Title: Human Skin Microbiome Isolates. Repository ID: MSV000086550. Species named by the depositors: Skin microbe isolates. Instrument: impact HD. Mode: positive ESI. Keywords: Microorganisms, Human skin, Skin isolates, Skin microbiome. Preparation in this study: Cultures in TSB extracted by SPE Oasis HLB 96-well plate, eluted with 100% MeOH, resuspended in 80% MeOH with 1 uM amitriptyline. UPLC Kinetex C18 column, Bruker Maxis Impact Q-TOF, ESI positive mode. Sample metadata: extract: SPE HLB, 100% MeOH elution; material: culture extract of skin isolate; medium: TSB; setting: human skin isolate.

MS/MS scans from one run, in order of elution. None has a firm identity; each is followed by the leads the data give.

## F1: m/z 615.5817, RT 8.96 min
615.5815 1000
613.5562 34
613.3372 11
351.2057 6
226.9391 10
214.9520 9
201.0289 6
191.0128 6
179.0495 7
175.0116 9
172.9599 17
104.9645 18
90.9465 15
Likely inorganic or metal-containing ion. This scan alone may not settle the call.

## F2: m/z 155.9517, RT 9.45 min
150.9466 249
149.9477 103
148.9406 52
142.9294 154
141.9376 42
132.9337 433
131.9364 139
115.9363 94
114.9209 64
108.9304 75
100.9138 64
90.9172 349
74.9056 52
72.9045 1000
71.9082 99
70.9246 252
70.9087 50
Likely inorganic or metal-containing ion.

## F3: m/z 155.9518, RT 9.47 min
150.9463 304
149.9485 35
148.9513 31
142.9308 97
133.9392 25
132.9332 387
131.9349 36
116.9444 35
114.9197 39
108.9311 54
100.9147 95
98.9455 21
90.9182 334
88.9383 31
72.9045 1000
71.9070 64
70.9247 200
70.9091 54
Likely inorganic or metal-containing ion.

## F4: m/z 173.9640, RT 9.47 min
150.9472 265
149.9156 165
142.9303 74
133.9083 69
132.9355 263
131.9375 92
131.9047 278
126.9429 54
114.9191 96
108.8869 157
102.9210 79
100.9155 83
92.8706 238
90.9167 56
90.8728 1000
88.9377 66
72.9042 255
Likely inorganic or metal-containing ion.

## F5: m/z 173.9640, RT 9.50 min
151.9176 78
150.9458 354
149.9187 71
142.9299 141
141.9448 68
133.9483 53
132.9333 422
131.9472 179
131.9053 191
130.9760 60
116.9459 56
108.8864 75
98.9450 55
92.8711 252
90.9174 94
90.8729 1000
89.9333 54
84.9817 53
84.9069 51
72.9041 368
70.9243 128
Likely inorganic or metal-containing ion.

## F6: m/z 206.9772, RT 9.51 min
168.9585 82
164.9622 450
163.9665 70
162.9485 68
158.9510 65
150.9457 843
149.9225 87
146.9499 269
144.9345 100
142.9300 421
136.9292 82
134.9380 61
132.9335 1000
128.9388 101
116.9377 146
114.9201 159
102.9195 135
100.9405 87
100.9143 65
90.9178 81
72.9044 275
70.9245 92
Likely inorganic or metal-containing ion.

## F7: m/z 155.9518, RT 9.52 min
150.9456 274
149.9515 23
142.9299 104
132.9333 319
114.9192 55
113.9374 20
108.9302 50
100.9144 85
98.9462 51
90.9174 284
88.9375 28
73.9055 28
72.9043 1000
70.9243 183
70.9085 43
Likely inorganic or metal-containing ion.

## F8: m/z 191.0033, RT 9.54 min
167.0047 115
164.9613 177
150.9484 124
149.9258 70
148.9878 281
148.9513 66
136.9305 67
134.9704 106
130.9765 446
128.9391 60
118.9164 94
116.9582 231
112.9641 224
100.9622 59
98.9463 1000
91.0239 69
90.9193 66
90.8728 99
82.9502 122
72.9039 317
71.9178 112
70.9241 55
Likely inorganic or metal-containing ion.

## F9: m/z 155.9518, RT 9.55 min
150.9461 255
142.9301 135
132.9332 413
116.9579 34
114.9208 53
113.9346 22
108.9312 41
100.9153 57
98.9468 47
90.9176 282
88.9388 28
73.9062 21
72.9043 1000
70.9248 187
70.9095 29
Likely inorganic or metal-containing ion.

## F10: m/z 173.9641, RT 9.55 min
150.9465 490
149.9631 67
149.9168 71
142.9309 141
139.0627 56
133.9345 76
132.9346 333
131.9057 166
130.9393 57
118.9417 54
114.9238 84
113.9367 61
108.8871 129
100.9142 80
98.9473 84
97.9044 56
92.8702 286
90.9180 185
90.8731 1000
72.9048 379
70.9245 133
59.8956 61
Likely inorganic or metal-containing ion.

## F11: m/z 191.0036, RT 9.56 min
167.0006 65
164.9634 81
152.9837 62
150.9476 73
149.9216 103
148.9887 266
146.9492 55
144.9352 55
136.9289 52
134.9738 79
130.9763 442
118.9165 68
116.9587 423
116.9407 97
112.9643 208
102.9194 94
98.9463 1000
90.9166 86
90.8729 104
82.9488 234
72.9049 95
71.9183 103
Likely inorganic or metal-containing ion.

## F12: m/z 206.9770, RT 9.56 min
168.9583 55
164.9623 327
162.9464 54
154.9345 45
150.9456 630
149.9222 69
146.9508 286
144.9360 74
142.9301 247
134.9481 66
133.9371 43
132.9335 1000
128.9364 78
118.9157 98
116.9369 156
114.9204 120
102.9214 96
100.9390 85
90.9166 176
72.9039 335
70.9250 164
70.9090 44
Likely inorganic or metal-containing ion.

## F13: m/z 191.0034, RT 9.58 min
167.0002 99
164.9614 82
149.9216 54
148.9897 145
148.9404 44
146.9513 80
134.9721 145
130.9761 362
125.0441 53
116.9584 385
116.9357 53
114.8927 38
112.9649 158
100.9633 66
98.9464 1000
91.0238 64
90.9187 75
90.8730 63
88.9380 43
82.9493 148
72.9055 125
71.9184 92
Likely inorganic or metal-containing ion.

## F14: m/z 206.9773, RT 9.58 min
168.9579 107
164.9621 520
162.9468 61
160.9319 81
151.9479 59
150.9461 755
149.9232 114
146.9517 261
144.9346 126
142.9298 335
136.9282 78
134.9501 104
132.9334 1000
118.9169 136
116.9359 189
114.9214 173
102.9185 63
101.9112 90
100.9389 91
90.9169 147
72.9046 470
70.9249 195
Likely inorganic or metal-containing ion.

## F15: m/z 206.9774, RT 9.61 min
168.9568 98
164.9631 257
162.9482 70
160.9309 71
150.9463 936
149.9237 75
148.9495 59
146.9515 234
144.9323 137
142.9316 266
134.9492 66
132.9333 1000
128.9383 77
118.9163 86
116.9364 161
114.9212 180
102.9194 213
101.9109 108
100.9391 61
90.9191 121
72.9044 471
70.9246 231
Likely inorganic or metal-containing ion.

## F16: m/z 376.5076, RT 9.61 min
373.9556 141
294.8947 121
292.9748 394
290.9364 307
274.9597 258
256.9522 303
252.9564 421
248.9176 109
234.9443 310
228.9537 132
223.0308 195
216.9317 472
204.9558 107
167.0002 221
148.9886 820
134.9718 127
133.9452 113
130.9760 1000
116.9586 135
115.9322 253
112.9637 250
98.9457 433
Likely inorganic or metal-containing ion.

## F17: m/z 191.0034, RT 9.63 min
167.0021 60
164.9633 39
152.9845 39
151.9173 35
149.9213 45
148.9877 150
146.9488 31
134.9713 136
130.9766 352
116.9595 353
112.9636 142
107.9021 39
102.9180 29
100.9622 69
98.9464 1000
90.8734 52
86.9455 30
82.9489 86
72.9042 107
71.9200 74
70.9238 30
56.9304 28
Likely inorganic or metal-containing ion.

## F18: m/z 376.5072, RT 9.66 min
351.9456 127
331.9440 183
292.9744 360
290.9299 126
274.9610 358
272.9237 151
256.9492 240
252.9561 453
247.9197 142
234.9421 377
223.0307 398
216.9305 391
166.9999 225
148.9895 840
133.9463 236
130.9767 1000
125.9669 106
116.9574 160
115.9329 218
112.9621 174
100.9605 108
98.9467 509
Likely inorganic or metal-containing ion.

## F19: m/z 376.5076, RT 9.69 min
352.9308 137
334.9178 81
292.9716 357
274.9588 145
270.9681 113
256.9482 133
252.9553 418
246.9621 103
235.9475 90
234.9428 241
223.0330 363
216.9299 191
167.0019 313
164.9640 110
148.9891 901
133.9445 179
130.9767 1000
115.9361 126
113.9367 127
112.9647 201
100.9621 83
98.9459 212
Likely inorganic or metal-containing ion.

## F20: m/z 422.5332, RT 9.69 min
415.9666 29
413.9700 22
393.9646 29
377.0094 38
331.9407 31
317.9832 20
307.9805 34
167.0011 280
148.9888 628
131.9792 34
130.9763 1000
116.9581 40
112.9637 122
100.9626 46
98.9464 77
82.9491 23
Likely inorganic or metal-containing ion.

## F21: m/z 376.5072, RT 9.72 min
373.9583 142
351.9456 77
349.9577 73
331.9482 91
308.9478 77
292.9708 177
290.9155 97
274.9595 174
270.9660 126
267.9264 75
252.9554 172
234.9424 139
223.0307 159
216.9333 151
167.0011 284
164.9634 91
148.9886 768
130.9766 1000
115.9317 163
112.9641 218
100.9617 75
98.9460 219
Likely inorganic or metal-containing ion.

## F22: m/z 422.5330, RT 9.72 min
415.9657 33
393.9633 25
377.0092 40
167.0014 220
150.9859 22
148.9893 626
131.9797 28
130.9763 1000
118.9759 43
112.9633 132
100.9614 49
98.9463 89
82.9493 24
Likely inorganic or metal-containing ion.
